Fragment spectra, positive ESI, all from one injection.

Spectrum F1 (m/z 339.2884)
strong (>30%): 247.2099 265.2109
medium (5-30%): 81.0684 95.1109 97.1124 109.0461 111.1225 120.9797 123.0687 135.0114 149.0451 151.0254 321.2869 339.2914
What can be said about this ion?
Composition C21H39O3+; not identified further. This scan alone may not settle the call. Some main peaks are unassigned, so the spectrum may be mixed. It comes off at 23.4 min.

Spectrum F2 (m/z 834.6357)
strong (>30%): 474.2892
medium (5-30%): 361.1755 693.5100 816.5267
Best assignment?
Probably PE 44:4, C49H90NO8P, as [M+H-H2O]+. (p = 0.78). It comes off at 23.9 min.
Annotated peaks: 474.2892 C28H43O4P+•

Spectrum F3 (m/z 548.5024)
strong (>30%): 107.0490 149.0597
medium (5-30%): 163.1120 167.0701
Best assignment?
[M+NH4]+ of C35H62O3; probably Irganox 1076, CCCCCCCCCCCCCCCCCCOC(=O)CCc1cc(C(C)(C)C)c(O)c(C(C)(C)C)c1 or a near isomer. Likely class: Fatty Acyls. (p = 0.81). It comes off at 23.2 min.
Annotated peaks: 107.0490 C7H7O+; 149.0597 C9H9O2+; 163.1120 C11H15O+; 167.0701 C9H11O3+
Chance of each structure for C35H62O3 [M+NH4]+: 0.81 Irganox 1076, CCCCCCCCCCCCCCCCCCOC(=O)CCc1cc(C(C)(C)C)c(O)c(C(C)(C)C)c1; 0.19 none of these

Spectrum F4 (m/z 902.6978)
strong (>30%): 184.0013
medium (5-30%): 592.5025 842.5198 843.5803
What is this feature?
Probably PC O-46:7, C54H96NO7P, as [M+H]+. This scan alone may not settle the call. (p = 0.75). It comes off at 23.6 min.
Annotated peaks: 184.0013 C3H7NO6P+

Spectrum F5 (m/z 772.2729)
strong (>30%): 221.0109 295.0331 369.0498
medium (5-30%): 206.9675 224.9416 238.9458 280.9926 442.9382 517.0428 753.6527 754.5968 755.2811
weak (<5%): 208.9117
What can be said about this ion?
Reads as siloxane background ion. This scan alone may not settle the call. (p = 0.93). It comes off at 23.8 min.

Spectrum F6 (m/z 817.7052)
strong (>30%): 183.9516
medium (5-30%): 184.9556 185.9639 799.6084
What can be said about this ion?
Ion formula probably C47H96N2O6P+. What was isolated is the M+2 isotope of that ion. It comes off at 23.5 min.

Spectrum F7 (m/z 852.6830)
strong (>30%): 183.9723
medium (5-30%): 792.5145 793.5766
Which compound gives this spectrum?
Ion formula probably C50H95NO7P+. This scan alone may not settle the call. Some main peaks are unassigned, so the spectrum may be mixed. It comes off at 23.9 min.

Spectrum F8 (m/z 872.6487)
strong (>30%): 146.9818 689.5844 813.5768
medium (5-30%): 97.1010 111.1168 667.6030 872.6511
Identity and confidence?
Likely formula C50H92NO7P ([M+Na]+, ion C50H92NNaO7P+). Likely class: Glycerophospholipids. (p = 0.97). It comes off at 22.9 min.
Annotated peaks: 97.1010 C7H13+; 111.1168 C8H15+; 146.9818 C2H5NaO4P+; 667.6030 C45H79O3+; 813.5768 C47H83NaO7P+ loss of C3H9N; 872.6511 C50H92NNaO7P+ (precursor)

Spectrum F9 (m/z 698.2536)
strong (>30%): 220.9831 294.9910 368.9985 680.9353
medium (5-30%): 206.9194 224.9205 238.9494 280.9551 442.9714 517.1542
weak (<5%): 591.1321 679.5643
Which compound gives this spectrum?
Reads as siloxane background ion. This scan alone may not settle the call. (p = 0.93). It comes off at 23.1 min.

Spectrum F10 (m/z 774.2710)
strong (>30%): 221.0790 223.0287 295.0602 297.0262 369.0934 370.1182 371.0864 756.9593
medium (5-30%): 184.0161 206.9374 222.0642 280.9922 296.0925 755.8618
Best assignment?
Reads as siloxane background ion. This scan alone may not settle the call. (p = 0.93). It comes off at 23.8 min.

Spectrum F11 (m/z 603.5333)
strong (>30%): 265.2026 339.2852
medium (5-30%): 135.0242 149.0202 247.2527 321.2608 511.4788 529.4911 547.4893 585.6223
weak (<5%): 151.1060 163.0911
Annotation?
Ion formula probably C39H71O4+. Some main peaks are unassigned, so the spectrum may be mixed. It comes off at 23.3 min.

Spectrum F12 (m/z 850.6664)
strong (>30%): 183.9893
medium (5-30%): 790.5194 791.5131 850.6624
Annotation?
Ion formula probably C50H93NO7P+. This scan alone may not settle the call. It comes off at 23.0 min.

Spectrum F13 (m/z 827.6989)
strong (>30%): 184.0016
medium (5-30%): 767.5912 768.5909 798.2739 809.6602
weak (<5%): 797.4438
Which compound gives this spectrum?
Ion formula probably C48H96N2O6P+. This scan alone may not settle the call. It comes off at 23.7 min.

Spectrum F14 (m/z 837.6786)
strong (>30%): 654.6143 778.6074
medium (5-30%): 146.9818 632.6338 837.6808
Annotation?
Probably SM 42:1;O2, C47H95N2O6P, as [M+Na]+. (p = 0.87). It comes off at 23.5 min.
Annotated peaks: 146.9818 C2H5NaO4P+; 654.6143 C42H81NNaO2+; 778.6074 C44H86NNaO6P+ loss of C3H9N; 837.6808 C47H95N2NaO6P+ (precursor)

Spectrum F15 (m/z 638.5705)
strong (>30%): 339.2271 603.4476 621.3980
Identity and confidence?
Composition C39H76NO5+; not identified further. This scan alone may not settle the call. Some main peaks are unassigned, so the spectrum may be mixed. It comes off at 23.3 min.

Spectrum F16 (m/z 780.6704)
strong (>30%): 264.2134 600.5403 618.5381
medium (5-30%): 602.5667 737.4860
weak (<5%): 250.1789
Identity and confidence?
Composition C47H90NO7+; not identified further. This scan alone may not settle the call. Some main peaks are unassigned, so the spectrum may be mixed. It comes off at 24.0 min.

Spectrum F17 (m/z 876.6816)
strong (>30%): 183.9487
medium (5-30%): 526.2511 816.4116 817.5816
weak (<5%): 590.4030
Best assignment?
Ion formula probably C52H95NO7P+. This scan alone may not settle the call. Some main peaks are unassigned, so the spectrum may be mixed. It comes off at 23.7 min.

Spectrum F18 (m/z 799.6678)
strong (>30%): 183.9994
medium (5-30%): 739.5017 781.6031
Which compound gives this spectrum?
Composition C46H92N2O6P+; not identified further. This scan alone may not settle the call. It comes off at 23.0 min.

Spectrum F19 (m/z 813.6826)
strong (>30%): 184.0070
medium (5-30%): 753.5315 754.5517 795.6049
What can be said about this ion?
Probably SM 42:2;O2, C47H93N2O6P, as [M+H]+. This scan alone may not settle the call. (p = 0.82). It comes off at 23.6 min.

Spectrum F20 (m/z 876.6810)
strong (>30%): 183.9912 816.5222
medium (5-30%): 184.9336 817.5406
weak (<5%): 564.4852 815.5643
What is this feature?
Ion formula probably C52H95NO7P+. This scan alone may not settle the call. (p = 0.78). It comes off at 22.9 min.
Annotated peaks: 183.9912 C7H5O4P+•

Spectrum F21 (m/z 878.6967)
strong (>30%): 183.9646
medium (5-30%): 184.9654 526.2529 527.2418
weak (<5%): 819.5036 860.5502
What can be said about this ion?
Probably PC O-44:5, C52H96NO7P, as [M+H]+. This scan alone may not settle the call. (p = 0.75). It comes off at 23.7 min.
Annotated peaks: 183.9646 C2H3NO7P+

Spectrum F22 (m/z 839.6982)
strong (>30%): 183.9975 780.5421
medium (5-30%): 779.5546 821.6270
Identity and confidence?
Ion formula probably C49H96N2O6P+. This scan alone may not settle the call. Some main peaks are unassigned, so the spectrum may be mixed. It comes off at 23.3 min.

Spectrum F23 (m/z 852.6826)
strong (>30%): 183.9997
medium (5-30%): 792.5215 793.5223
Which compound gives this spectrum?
A weak lead: PC O-42:4, C50H94NO7P, [M+H]+. (p = 0.56). It comes off at 23.3 min.
Annotated peaks: 183.9997 C3H7NO6P+

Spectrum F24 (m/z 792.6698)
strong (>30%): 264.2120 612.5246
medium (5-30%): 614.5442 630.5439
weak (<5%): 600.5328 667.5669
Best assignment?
Composition C48H90NO7+; not identified further. This scan alone may not settle the call. It comes off at 23.5 min.

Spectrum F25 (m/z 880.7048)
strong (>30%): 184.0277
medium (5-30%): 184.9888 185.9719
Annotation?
Ion formula probably C52H97NO7P+. What was isolated is the M+2 isotope of that ion. (p = 0.53). It comes off at 23.8 min.

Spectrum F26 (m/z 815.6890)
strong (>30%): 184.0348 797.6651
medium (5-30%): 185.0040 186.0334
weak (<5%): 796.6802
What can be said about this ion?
Ion formula probably C47H94N2O6P+. What was isolated is the M+2 isotope of that ion. It comes off at 23.0 min.

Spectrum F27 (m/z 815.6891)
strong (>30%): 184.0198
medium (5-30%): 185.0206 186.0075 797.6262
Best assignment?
Ion formula probably C47H94N2O6P+. What was isolated is the M+2 isotope of that ion. It comes off at 23.4 min.

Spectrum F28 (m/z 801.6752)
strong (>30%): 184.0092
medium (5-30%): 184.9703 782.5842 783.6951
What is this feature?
Ion formula probably C46H92N2O6P+. What was isolated is the M+2 isotope of that ion. It comes off at 23.0 min.

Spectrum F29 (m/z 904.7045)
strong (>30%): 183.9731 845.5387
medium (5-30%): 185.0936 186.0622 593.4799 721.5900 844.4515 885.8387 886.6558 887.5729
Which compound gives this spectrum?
Ion formula probably C54H97NO7P+. What was isolated is the M+2 isotope of that ion. It comes off at 23.6 min.

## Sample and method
Organism or sample type: Homo sapiens
Acquired on: LTQ Velos ETD
Study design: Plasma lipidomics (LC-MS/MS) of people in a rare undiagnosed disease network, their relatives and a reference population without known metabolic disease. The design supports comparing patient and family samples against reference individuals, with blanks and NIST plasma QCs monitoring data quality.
Method: LC-MS/MS lipidomics positive mode
Clinical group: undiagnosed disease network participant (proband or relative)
Material: blood plasma
Data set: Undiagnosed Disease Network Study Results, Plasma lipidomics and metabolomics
